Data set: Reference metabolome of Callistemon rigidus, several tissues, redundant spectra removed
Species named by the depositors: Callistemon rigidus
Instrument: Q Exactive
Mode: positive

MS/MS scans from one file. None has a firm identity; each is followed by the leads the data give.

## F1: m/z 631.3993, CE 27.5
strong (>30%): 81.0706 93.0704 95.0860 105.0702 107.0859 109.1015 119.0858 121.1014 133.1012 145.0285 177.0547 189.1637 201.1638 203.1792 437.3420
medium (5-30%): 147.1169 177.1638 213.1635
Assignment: Tentative formulas, best first: C40H55O6+ (score 0.73, explains 96%). If right, neutral C40H54O6, [M+H]+. Assuming C40H55O6+: main product ions: 437.3420 C30H45O2+, 213.1635 C16H21+, 203.1792 C15H23+, 201.1638 C15H21+, 189.1637 C14H21+, 177.1638 C13H21+, 177.0547 C10H9O3+, 147.1169 C11H15+, 145.0285 C9H5O2+, 133.1012 C10H13+, 121.1014 C9H13+, 119.0858 C9H11+, 109.1015 C8H13+, 107.0859 C8H11+, 105.0702 C8H9+, 95.0860 C7H11+, 93.0704 C7H9+, 81.0706 C6H9+.

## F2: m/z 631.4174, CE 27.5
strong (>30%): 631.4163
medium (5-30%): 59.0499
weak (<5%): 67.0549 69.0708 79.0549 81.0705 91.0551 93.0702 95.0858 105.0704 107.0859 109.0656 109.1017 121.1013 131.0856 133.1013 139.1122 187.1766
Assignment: Small ions: 139.1122 C9H15O+, 133.1013 C10H13+, 131.0856 C10H11+, 121.1013 C9H13+, 109.1017 C8H13+, 107.0859 C8H11+, 105.0704 C8H9+, 95.0858 C7H11+, 93.0702 C7H9+, 81.0705 C6H9+, 79.0549 C6H7+, 67.0549 C5H7+.

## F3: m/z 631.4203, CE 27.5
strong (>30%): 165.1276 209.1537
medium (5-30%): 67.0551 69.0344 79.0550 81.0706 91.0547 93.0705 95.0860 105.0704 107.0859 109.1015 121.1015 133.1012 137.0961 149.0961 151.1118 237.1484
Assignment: Tentative formulas, best first: C37H59O8+ (score 0.80, explains 88%). If right, neutral C37H58O8, [M+H]+. Assuming C37H59O8+: fragments: 237.1484 C14H21O3+, 209.1537 C13H21O2+, 165.1276 C11H17O+, 151.1118 C10H15O+, 149.0961 C10H13O+, 137.0961 C9H13O+, 133.1012 C10H13+, 121.1015 C9H13+, 109.1015 C8H13+, 107.0859 C8H11+, 105.0704 C8H9+, 95.0860 C7H11+, 93.0705 C7H9+, 91.0547 C7H7+, 81.0706 C6H9+, 79.0550 C6H7+, 69.0344 C4H5O+, 67.0551 C5H7+.

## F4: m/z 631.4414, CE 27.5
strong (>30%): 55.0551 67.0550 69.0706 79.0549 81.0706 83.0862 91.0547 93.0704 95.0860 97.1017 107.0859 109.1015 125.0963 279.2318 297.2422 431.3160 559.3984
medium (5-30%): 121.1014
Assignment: Tentative formulas, best first: C34H63O10+ (score 0.73, explains 79%). If right, neutral C34H62O10, [M+H]+. Assuming C34H63O10+: main product ions: 559.3984 C34H55O6+, 297.2422 C18H33O3+, 279.2318 C18H31O2+, 125.0963 C8H13O+, 121.1014 C9H13+, 109.1015 C8H13+, 107.0859 C8H11+, 97.1017 C7H13+, 95.0860 C7H11+, 93.0704 C7H9+, 91.0547 C7H7+, 83.0862 C6H11+, 81.0706 C6H9+, 79.0549 C6H7+, 69.0706 C5H9+, 67.0550 C5H7+, 55.0551 C4H7+.

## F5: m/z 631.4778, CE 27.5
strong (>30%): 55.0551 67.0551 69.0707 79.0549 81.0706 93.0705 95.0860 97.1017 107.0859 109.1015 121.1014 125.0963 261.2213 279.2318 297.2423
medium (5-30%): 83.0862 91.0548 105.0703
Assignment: Small ions: 125.0963 C8H13O+, 121.1014 C9H13+, 109.1015 C8H13+, 107.0859 C8H11+, 105.0703 C8H9+, 97.1017 C7H13+, 95.0860 C7H11+, 93.0705 C7H9+, 91.0548 C7H7+, 83.0862 C6H11+, 81.0706 C6H9+. Commonly read as 91.0548 (benzyl or tropylium), though other structures fit.

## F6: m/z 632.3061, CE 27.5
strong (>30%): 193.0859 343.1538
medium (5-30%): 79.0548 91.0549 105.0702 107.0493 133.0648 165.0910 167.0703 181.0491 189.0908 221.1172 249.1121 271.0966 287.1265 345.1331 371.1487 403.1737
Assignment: Small ions: 107.0493 C7H7O+, 105.0702 C8H9+, 91.0549 C7H7+, 79.0548 C6H7+.

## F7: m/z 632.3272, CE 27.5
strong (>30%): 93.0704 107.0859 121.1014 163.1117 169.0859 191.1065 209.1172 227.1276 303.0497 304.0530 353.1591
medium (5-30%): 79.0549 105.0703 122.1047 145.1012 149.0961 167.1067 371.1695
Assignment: Tentative composition C30H50NO13+.
Peak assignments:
m/z 371.1695 C18H27O8+
m/z 353.1591 C18H25O7+
m/z 303.0497 C15H11O7+
m/z 227.1276 C12H19O4+
m/z 209.1172 C12H17O3+
m/z 191.1065 C12H15O2+
m/z 169.0859 C9H13O3+
m/z 167.1067 C10H15O2+
m/z 163.1117 C11H15O+
m/z 149.0961 C10H13O+
m/z 145.1012 C11H13+
m/z 121.1014 C9H13+
m/z 107.0859 C8H11+
m/z 105.0703 C8H9+
m/z 93.0704 C7H9+
m/z 79.0549 C6H7+

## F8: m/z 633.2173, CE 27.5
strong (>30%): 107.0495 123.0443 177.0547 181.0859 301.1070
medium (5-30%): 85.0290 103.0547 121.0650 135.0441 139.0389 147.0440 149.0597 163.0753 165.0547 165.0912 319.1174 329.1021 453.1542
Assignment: Tentative formulas, best first: C31H37O14+ (score 0.90, explains 100%). Assuming C31H37O14+: peaks explained: 453.1542 C25H25O8+, 329.1021 C18H17O6+, 319.1174 C17H19O6+, 301.1070 C17H17O5+, 181.0859 C10H13O3+, 177.0547 C10H9O3+, 165.0912 C10H13O2+, 165.0547 C9H9O3+, 163.0753 C10H11O2+, 149.0597 C9H9O2+, 147.0440 C9H7O2+, 139.0389 C7H7O3+, 135.0441 C8H7O2+, 123.0443 C7H7O2+, 121.0650 C8H9O+, 107.0495 C7H7O+, 103.0547 C8H7+, 85.0290 C4H5O2+. Mass differences fit C6H12O6 to 453.1542.

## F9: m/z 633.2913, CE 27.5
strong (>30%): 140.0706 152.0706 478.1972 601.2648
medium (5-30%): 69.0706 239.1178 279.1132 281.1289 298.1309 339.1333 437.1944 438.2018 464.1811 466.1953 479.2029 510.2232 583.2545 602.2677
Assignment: Mass differences fit CH4O to 601.2648. Small ions: 152.0706 C8H10NO2+, 140.0706 C7H10NO2+.

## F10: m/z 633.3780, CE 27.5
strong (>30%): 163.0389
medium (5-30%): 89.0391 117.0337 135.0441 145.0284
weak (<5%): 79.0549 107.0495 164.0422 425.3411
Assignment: C39H53O7+; most likely C39H52O7 as [M+H]+. No structure assigned.
Peak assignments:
m/z 163.0389 C9H7O3+
m/z 145.0284 C9H5O2+
m/z 135.0441 C8H7O2+
m/z 117.0337 C8H5O+
m/z 89.0391 C7H5+

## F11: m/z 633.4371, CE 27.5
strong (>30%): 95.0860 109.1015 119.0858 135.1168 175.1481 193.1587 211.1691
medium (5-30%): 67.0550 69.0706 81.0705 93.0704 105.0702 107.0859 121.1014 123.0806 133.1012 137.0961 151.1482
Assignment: Tentative composition C37H61O8+.
Peak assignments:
m/z 211.1691 C13H23O2+
m/z 193.1587 C13H21O+
m/z 175.1481 C13H19+
m/z 151.1482 C11H19+
m/z 137.0961 C9H13O+
m/z 135.1168 C10H15+
m/z 133.1012 C10H13+
m/z 123.0806 C8H11O+
m/z 121.1014 C9H13+
m/z 119.0858 C9H11+
m/z 109.1015 C8H13+
m/z 107.0859 C8H11+
m/z 105.0702 C8H9+
m/z 95.0860 C7H11+
m/z 93.0704 C7H9+
m/z 81.0705 C6H9+
m/z 69.0706 C5H9+
m/z 67.0550 C5H7+

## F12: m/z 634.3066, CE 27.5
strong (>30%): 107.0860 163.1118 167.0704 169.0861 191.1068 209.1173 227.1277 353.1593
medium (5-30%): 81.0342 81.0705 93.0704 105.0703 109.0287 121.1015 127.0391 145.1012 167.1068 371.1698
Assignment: C29H48NO14+; most likely C29H44O14 as [M+NH4]+. No structure assigned.
Peak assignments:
m/z 371.1698 C18H27O8+
m/z 353.1593 C18H25O7+
m/z 227.1277 C12H19O4+
m/z 209.1173 C12H17O3+
m/z 191.1068 C12H15O2+
m/z 169.0861 C9H13O3+
m/z 167.1068 C10H15O2+
m/z 167.0704 C9H11O3+
m/z 163.1118 C11H15O+
m/z 145.1012 C11H13+
m/z 127.0391 C6H7O3+
m/z 121.1015 C9H13+
m/z 109.0287 C6H5O2+
m/z 107.0860 C8H11+
m/z 105.0703 C8H9+
m/z 93.0704 C7H9+
m/z 81.0705 C6H9+
m/z 81.0342 C5H5O+

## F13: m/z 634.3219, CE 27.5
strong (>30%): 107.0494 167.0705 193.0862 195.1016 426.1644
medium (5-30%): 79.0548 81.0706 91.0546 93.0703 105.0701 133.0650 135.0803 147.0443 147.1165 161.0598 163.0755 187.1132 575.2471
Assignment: Small ions: 147.1165 C11H15+, 135.0803 C9H11O+, 107.0494 C7H7O+, 105.0701 C8H9+, 93.0703 C7H9+, 91.0546 C7H7+, 79.0548 C6H7+.

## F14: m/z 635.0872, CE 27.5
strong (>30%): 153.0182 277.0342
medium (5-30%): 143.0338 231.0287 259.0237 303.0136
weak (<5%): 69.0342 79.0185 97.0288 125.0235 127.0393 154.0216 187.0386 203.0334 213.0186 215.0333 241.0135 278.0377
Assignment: [M+H]+ of C27H22O18; probably Corilagin, O=C(OC1OC2COC(=O)c3cc(O)c(O)c(O)c3-c3c(cc(O)c(O)c3O)C(=O)OC(C2O)C1O)c1cc(O)c(O)c(O)c1 or a near isomer. Class: Tannins.
Peak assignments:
m/z 277.0342 C13H9O7+
m/z 259.0237 C13H7O6+
m/z 231.0287 C12H7O5+
m/z 187.0386 C11H7O3+
m/z 153.0182 C7H5O4+
m/z 143.0338 C6H7O4+
m/z 79.0185 C5H3O+

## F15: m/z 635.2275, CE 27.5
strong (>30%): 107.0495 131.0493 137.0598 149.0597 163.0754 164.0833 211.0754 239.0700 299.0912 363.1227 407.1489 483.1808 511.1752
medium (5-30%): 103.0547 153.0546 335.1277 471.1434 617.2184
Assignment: Tentative formulas, best first: C38H35O9+ (score 0.84, explains 100%). If right, neutral C38H34O9, [M+H]+. Assuming C38H35O9+: assigned ions: 617.2184 C38H33O8+, 511.1752 C31H27O7+, 483.1808 C30H27O6+, 471.1434 C28H23O7+, 407.1489 C24H23O6+, 363.1227 C22H19O5+, 335.1277 C21H19O4+, 299.0912 C17H15O5+, 239.0700 C15H11O3+, 211.0754 C14H11O2+, 163.0754 C10H11O2+, 153.0546 C8H9O3+, 149.0597 C9H9O2+, 137.0598 C8H9O2+, 131.0493 C9H7O+, 107.0495 C7H7O+, 103.0547 C8H7+. Mass differences fit H2O to 617.2184.
